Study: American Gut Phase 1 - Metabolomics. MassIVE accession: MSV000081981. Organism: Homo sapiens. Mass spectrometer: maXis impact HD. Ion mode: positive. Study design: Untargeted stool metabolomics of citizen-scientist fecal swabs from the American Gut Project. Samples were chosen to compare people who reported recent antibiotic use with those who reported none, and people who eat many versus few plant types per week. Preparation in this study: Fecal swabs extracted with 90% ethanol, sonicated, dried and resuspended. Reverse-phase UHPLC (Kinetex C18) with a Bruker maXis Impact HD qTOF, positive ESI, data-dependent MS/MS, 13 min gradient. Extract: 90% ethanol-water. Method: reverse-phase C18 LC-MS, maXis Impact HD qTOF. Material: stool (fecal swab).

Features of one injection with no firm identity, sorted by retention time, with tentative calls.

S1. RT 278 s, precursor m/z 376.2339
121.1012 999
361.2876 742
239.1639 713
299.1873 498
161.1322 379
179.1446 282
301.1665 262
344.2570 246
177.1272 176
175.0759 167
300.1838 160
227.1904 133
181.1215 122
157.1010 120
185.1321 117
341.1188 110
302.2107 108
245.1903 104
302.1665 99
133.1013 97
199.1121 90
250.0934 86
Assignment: C18H34NO7+; most likely C18H30O7 as [M+NH4]+. No structure assigned. A better scan would help confirm this. Confidence 0.89.
Peaks:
121.1012: C9H13+
133.1013: C10H13+
157.1010: C12H13+
161.1322: C12H17+
175.0759: C11H11O2+
177.1272: C12H17O+
181.1215: C11H17O2+
185.1321: C14H17+
199.1121: C14H15O+
239.1639: C14H23O3+
245.1903: C17H25O+

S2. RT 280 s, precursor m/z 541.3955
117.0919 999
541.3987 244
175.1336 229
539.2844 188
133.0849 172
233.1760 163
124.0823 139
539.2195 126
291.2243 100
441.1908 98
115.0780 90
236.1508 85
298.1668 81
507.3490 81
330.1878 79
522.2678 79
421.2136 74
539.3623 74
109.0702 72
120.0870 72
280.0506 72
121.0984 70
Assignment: [M+H]+ of C27H56O10, probably PPG (9), CC(O)COC(C)COC(C)COC(C)COC(C)COC(C)COC(C)COC(C)COC(C)CO. Class: Organooxygen compounds. Confidence 0.82.
Candidates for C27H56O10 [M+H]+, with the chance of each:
PPG (9), CC(O)COC(C)COC(C)COC(C)COC(C)COC(C)COC(C)COC(C)COC(C)CO (0.82)
other (0.18)
Peaks:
117.0919: C6H13O2+
175.1336: C9H19O3+
541.3987: C27H57O10+ precursor

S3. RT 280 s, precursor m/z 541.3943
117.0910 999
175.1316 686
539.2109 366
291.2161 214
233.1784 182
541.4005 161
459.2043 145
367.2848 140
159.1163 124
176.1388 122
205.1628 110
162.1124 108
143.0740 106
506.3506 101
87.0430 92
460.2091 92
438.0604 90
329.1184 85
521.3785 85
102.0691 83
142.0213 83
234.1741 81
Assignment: [M+H]+ of C27H56O10, probably PPG (9), CC(O)COC(C)COC(C)COC(C)COC(C)COC(C)COC(C)COC(C)COC(C)CO.

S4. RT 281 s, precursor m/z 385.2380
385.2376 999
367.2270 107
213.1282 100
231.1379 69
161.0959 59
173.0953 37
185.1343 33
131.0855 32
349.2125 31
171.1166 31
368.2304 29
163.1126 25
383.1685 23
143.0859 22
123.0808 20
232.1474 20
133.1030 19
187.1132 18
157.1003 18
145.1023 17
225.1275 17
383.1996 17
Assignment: Best ion formula, uncertain: C24H33O4+. Confidence 0.85.
Candidates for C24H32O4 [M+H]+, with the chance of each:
CC12CCC(=O)C=C1C=CC1C2CCC2(C)C1C1CCC1C2(O)CCC(=O)O (0.21)
CC12CCC(=O)C=C1C1CC1C1C2CCC2(O)C1C1CC1C2(C)CCC(=O)O (0.04)
C=C1C(=C)C2C(CCC3(C)C2CCC3(O)CCC(=O)O)C2(C)CCC(=O)C=C12 (0.03)
other (0.72)
Peaks:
123.0808: C8H11O+
131.0855: C10H11+
143.0859: C11H11+
161.0959: C11H13O+
163.1126: C11H15O+
171.1166: C13H15+
173.0953: C12H13O+
213.1282: C15H17O+
225.1275: C16H17O+
231.1379: C15H19O2+
367.2270: C24H31O3+
385.2376: C24H33O4+ precursor

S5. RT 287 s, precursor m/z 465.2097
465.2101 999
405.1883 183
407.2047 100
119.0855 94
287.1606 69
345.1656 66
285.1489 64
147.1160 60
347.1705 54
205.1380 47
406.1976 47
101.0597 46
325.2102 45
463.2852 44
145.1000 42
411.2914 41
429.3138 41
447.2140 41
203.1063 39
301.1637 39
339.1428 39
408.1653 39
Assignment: Best ion formula, uncertain: C22H34NaO9+.

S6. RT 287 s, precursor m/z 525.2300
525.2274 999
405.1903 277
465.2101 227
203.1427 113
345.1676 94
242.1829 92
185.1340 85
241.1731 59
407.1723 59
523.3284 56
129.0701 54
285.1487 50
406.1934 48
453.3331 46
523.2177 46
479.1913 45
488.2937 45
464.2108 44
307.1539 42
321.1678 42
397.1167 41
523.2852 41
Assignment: Losses from the precursor: C2H4O2 to 465.2101, C6H12O6 to 345.1676. By mass alone: 129.0701 C10H9+. No formula scored well. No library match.

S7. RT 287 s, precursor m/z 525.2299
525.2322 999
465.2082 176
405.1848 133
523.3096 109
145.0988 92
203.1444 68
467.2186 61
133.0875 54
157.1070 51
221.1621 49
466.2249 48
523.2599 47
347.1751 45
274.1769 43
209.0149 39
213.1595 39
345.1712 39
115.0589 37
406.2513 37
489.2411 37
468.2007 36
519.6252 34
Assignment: Best ion formula, uncertain: C24H38NaO11+. A better scan would help confirm this.

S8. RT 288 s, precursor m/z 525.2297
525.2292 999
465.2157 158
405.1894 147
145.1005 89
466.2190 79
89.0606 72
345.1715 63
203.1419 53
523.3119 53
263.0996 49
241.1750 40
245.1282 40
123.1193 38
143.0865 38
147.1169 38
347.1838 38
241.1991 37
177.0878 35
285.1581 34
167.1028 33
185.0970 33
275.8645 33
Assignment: Best ion formula, uncertain: C24H38NaO11+. A better scan would help confirm this.
